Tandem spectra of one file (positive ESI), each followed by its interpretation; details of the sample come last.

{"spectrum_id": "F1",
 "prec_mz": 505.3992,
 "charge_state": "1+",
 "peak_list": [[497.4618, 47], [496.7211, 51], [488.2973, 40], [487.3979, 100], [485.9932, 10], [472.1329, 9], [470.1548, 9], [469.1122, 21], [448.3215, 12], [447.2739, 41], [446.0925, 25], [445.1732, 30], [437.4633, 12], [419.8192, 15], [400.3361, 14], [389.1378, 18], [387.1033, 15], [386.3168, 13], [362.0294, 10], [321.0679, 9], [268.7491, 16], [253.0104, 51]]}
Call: Ion formula probably C30H53N2O4+. A better scan would help confirm this. Some main peaks are unassigned, so the spectrum may be mixed. Eluted at 29.3 min.

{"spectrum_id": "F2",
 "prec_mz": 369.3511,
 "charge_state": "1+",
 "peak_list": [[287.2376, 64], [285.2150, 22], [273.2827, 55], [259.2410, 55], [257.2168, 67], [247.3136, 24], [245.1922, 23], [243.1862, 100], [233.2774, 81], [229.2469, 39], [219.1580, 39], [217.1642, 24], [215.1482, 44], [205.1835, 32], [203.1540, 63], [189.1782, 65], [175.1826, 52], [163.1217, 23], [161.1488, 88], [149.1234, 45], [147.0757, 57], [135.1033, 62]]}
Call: Ion formula probably C27H45+. A better scan would help confirm this. Some main peaks are unassigned, so the spectrum may be mixed. Eluted at 29.1 min.

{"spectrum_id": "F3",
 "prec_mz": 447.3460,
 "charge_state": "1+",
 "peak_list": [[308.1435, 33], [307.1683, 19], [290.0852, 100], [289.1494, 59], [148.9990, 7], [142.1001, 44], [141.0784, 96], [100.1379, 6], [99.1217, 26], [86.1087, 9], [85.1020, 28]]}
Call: Ion formula probably C28H47O4+. A better scan would help confirm this. Some main peaks are unassigned, so the spectrum may be mixed. Eluted at 30.9 min.

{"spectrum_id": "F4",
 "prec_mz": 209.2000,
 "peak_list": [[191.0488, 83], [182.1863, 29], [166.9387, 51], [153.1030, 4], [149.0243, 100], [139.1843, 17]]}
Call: Ion formula probably C13H25N2+. A better scan would help confirm this. Some main peaks are unassigned, so the spectrum may be mixed. Eluted at 29.7 min.

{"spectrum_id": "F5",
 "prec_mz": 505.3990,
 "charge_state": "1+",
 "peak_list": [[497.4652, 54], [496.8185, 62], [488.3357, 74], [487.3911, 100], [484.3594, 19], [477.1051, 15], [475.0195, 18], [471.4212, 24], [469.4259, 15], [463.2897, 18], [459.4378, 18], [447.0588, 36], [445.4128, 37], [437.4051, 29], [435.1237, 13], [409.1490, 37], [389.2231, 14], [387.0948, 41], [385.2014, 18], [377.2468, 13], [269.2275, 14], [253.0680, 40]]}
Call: Ion formula probably C30H53N2O4+. Eluted at 29.6 min.

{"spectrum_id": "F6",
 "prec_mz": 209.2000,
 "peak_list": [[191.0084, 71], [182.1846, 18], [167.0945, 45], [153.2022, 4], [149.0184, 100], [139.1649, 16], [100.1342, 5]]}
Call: Ion formula probably C13H25N2+. A better scan would help confirm this. Some main peaks are unassigned, so the spectrum may be mixed. Eluted at 29.2 min.

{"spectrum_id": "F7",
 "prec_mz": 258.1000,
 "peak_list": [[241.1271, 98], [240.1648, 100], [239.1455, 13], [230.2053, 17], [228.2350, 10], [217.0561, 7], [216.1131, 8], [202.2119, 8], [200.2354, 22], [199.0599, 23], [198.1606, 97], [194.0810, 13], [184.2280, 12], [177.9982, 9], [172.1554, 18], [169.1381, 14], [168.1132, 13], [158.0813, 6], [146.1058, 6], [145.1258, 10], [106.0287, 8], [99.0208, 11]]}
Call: Fragments with one fitting formula: 168.1132 C8H14N3O+. Eluted at 31.0 min.

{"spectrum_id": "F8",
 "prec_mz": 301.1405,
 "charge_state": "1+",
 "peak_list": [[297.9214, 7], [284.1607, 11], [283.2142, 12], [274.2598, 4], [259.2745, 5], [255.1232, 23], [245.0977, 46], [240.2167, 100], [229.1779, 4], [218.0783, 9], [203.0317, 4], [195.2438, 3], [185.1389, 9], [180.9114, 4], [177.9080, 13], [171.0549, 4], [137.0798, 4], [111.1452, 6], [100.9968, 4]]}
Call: Composition C16H22NaO4+; not identified further. Another ion of the same compound would help confirm this. Eluted at 29.2 min.

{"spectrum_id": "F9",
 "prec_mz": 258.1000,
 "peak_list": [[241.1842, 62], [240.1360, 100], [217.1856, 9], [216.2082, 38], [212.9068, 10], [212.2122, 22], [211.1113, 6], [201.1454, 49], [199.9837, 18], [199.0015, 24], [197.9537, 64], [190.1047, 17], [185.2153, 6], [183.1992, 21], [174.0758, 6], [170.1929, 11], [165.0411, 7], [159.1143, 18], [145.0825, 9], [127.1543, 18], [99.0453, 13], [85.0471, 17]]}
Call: Fragments with one fitting formula: 165.0411 C6H5N4O2+. Eluted at 31.4 min.

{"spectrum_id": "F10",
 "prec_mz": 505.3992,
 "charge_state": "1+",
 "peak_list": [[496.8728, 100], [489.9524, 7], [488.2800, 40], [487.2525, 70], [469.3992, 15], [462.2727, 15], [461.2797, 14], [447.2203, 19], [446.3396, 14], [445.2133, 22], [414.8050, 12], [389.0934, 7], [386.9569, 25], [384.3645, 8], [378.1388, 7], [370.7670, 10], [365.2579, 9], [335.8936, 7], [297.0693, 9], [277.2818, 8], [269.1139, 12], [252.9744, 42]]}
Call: Ion formula probably C30H53N2O4+. A better scan would help confirm this. Some main peaks are unassigned, so the spectrum may be mixed. Eluted at 30.9 min.

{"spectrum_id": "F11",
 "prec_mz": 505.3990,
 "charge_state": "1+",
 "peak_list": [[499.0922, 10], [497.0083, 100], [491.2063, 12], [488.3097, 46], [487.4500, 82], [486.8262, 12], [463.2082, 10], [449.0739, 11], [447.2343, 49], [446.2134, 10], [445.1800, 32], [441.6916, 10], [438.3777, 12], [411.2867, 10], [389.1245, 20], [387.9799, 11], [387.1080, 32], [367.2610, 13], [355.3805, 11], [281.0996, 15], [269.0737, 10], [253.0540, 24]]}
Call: Ion formula probably C30H53N2O4+. A better scan would help confirm this. Some main peaks are unassigned, so the spectrum may be mixed. Eluted at 31.0 min.

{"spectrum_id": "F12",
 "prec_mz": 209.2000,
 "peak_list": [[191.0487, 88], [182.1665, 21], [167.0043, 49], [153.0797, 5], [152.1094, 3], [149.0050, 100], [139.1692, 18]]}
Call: Ion formula probably C13H25N2+. A better scan would help confirm this. Some main peaks are unassigned, so the spectrum may be mixed. Eluted at 30.9 min.

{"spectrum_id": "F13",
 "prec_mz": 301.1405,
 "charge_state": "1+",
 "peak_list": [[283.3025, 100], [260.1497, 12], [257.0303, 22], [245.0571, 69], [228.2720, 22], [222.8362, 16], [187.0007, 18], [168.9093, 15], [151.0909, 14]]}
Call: Ion formula probably C16H22NaO4+. A better scan would help confirm this. Eluted at 31.4 min.

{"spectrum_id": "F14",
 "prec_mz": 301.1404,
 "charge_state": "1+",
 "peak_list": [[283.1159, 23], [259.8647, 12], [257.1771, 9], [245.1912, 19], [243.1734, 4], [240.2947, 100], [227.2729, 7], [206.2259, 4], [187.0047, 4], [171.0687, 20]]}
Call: Ion formula probably C16H22NaO4+. A better scan would help confirm this. Eluted at 31.2 min.

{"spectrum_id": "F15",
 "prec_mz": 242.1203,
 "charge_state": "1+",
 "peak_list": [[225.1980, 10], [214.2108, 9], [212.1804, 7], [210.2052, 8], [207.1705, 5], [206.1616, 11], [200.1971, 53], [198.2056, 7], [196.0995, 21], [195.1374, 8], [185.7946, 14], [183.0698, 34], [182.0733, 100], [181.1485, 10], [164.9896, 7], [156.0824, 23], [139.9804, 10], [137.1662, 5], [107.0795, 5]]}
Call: Ion formula probably C12H20NO2S+. A better scan would help confirm this. Some main peaks are unassigned, so the spectrum may be mixed. Eluted at 31.2 min.

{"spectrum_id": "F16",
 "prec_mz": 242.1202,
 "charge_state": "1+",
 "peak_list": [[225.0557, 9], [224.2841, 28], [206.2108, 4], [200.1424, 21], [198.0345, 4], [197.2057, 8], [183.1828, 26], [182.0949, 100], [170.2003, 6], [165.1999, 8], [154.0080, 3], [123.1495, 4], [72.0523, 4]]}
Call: Ion formula probably C12H20NO2S+. A better scan would help confirm this. Some main peaks are unassigned, so the spectrum may be mixed. Eluted at 29.6 min.

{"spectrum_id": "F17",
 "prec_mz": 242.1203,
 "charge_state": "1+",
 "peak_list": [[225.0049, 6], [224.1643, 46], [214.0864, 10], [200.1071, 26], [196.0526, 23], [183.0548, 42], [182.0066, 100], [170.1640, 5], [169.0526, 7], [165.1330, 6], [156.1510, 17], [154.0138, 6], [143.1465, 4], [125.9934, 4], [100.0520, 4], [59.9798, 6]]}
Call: Ion formula probably C12H20NO2S+. A better scan would help confirm this. Some main peaks are unassigned, so the spectrum may be mixed. Eluted at 29.5 min.

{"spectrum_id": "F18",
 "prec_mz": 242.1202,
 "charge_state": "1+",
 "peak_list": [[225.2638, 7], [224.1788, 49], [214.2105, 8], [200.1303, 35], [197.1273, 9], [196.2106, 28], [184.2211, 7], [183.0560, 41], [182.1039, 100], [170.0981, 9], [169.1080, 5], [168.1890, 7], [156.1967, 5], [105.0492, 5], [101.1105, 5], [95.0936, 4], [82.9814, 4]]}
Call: Ion formula probably C12H20NO2S+. A better scan would help confirm this. Some main peaks are unassigned, so the spectrum may be mixed. Eluted at 31.3 min.

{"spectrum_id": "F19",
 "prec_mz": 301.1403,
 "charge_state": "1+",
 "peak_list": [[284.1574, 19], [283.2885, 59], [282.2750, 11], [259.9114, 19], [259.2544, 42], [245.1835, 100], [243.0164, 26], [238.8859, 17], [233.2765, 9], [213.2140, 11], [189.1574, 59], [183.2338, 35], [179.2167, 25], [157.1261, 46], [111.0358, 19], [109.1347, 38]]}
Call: Composition C16H22NaO4+; not identified further. Another ion of the same compound would help confirm this. Eluted at 29.5 min.

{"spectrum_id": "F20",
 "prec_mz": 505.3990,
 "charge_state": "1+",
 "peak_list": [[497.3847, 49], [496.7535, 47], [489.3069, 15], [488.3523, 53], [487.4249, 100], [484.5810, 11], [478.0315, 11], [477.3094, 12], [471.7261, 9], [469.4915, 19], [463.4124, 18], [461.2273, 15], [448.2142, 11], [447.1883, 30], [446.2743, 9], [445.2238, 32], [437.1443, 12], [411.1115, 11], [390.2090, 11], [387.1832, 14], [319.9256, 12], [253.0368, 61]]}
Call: Ion formula probably C30H53N2O4+. A better scan would help confirm this. Eluted at 29.5 min.

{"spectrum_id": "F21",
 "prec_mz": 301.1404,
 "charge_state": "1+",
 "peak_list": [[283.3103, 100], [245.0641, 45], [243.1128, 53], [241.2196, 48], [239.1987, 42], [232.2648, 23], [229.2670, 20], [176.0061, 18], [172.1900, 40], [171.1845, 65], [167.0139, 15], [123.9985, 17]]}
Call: Composition C16H22NaO4+; not identified further. Another ion of the same compound would help confirm this. Eluted at 29.3 min.

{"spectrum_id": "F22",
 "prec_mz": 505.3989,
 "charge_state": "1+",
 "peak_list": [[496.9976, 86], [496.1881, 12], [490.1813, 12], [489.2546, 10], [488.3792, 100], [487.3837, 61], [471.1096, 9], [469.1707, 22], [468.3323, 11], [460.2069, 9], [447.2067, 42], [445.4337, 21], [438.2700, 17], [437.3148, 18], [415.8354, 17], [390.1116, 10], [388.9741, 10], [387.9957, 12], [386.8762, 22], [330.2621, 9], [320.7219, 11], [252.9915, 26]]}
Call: Ion formula probably C30H53N2O4+. A better scan would help confirm this. Eluted at 31.2 min.

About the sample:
Instrument: LTQ Velos ETD
Sample: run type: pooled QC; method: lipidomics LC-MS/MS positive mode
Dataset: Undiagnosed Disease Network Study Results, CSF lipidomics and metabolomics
